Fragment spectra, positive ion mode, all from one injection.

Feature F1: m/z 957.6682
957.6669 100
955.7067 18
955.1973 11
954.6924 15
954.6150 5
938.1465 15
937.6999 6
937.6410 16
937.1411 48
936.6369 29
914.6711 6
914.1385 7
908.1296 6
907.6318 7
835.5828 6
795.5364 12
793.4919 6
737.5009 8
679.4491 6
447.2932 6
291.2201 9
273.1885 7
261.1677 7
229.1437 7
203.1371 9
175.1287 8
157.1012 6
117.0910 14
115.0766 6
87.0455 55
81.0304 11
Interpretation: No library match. Formula: undetermined. Small ions: 157.1012 C12H13+, 117.0910 C6H13O2+. It comes off at 590 s.

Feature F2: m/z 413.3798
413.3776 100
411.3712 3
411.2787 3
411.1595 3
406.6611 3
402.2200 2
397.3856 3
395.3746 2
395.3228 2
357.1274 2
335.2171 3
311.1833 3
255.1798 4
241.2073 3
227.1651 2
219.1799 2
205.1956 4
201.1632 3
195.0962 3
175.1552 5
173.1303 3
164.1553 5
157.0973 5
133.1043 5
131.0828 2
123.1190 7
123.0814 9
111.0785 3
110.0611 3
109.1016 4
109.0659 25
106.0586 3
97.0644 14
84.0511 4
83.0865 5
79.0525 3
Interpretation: Ion formula C29H49O+; adduct and structure open. This scan alone may not settle the call. It comes off at 590 s.

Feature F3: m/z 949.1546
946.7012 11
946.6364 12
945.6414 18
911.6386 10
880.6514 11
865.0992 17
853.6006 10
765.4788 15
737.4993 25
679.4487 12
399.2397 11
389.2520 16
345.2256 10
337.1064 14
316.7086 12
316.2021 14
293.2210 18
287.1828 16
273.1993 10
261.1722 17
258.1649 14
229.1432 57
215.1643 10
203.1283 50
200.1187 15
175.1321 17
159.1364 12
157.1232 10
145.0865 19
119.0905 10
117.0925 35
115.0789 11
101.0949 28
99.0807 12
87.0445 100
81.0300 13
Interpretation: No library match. Formula: undetermined. Small ions: 145.0865 C7H13O3+, 99.0807 C6H11O+, 87.0445 C4H7O2+. It comes off at 591 s.

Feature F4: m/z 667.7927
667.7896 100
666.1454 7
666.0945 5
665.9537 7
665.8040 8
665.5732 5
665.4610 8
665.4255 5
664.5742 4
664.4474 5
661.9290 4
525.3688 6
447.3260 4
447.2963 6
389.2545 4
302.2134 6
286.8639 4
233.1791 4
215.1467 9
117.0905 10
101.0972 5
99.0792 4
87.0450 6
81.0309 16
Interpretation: Reads as inorganic or metal-containing ion. This scan alone may not settle the call. It comes off at 593 s.

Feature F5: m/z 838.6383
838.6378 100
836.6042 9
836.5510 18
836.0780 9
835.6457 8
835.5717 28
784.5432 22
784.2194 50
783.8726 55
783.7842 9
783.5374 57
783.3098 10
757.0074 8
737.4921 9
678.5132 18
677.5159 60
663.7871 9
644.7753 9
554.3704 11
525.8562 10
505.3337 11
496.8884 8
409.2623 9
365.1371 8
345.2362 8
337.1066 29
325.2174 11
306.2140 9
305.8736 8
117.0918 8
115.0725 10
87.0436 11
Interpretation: Ion formula C46H89NNaO10+; adduct and structure open. Another ion of the same compound would help confirm this. It comes off at 593 s.

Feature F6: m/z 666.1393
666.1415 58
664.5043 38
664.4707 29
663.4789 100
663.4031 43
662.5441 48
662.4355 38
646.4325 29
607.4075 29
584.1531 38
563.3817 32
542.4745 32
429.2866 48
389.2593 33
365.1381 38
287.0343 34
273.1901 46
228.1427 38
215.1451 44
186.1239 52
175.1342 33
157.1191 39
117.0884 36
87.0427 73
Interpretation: Reads as inorganic or metal-containing ion. This scan alone may not settle the call. It comes off at 594 s.

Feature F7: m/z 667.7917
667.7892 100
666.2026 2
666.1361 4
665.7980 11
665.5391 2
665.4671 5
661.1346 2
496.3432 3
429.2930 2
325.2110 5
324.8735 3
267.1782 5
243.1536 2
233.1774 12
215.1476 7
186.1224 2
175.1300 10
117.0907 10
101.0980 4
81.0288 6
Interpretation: Reads as inorganic or metal-containing ion. This scan alone may not settle the call. It comes off at 595 s.

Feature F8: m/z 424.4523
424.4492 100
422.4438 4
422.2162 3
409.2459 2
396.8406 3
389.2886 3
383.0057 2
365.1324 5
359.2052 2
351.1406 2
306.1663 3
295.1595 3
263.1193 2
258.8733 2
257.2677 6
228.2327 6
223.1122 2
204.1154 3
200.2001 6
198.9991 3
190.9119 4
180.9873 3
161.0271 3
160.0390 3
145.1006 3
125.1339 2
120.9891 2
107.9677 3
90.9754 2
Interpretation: Ion formula probably C28H58NO+. This scan alone may not settle the call. It comes off at 595 s.

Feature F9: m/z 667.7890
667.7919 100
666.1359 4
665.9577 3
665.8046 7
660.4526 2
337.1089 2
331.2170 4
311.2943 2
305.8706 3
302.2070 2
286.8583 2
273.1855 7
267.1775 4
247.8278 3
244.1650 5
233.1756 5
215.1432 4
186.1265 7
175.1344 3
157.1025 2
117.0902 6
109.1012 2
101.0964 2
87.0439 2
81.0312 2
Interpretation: Reads as inorganic or metal-containing ion. This scan alone may not settle the call. It comes off at 596 s.

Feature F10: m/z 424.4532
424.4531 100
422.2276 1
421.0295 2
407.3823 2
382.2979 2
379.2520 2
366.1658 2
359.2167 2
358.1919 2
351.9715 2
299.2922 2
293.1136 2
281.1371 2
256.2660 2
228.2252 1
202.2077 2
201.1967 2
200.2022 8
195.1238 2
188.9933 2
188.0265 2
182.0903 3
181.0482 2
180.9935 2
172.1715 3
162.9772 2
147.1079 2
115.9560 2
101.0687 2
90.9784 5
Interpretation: Ion formula probably C28H58NO+. This scan alone may not settle the call. It comes off at 596 s.

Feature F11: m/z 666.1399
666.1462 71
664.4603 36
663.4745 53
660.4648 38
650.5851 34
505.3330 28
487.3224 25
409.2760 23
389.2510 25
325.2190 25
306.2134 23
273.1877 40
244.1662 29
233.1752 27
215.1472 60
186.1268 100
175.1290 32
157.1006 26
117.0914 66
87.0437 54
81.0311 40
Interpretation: Reads as inorganic or metal-containing ion. This scan alone may not settle the call. It comes off at 596 s.

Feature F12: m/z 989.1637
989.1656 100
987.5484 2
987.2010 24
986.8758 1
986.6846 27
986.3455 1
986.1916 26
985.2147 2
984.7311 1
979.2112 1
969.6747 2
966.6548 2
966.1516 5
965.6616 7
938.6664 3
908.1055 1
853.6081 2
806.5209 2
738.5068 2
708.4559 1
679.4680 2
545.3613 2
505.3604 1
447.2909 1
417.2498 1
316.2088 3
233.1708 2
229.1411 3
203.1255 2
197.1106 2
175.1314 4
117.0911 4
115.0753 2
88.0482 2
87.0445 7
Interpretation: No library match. Formula: undetermined. Small ions: 117.0911 C6H13O2+, 115.0753 C6H11O2+, 87.0445 C4H7O2+. It comes off at 600 s.

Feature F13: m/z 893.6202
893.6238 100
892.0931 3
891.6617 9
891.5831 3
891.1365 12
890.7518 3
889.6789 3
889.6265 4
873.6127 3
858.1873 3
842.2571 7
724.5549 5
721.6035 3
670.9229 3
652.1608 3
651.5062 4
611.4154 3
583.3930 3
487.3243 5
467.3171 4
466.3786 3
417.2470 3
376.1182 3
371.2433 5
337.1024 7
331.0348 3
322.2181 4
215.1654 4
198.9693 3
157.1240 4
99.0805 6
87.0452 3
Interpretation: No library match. Formula: undetermined. Mass differences fit HF to 873.6127. Small ions: 99.0805 C6H11O+. It comes off at 605 s.

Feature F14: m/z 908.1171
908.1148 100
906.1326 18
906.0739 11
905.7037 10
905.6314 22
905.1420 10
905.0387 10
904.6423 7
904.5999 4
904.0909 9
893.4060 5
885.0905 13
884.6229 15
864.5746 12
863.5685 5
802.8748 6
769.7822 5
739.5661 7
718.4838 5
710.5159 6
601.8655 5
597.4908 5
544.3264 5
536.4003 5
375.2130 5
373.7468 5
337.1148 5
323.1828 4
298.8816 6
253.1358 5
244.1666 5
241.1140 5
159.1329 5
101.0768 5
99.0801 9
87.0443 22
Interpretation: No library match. Formula: undetermined. Small ions: 99.0801 C6H11O+, 87.0443 C4H7O2+. It comes off at 609 s.

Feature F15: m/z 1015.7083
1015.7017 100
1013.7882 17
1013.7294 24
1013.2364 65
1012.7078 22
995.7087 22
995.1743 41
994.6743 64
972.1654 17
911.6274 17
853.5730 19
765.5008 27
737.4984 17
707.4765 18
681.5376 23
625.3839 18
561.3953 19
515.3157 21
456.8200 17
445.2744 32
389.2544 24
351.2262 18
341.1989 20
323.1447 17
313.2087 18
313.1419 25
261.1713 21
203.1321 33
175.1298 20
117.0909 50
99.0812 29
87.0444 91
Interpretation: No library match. Formula: undetermined. Small ions: 117.0909 C6H13O2+, 87.0444 C4H7O2+. It comes off at 612 s.

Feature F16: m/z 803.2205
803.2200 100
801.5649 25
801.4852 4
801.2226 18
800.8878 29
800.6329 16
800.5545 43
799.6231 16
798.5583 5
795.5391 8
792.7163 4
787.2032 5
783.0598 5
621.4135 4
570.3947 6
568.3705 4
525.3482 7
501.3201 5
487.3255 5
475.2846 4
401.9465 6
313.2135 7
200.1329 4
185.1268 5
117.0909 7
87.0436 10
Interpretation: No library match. Formula: undetermined. Small ions: 117.0909 C6H13O2+, 87.0436 C4H7O2+. It comes off at 612 s.

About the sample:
Sample origin: Homo sapiens
Acquired on: maXis
Preparation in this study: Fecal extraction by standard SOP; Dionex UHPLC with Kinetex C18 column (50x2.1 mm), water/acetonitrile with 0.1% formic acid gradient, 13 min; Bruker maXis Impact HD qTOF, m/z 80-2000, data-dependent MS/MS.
Sample metadata: material: feces
Project: Danone fermentation study
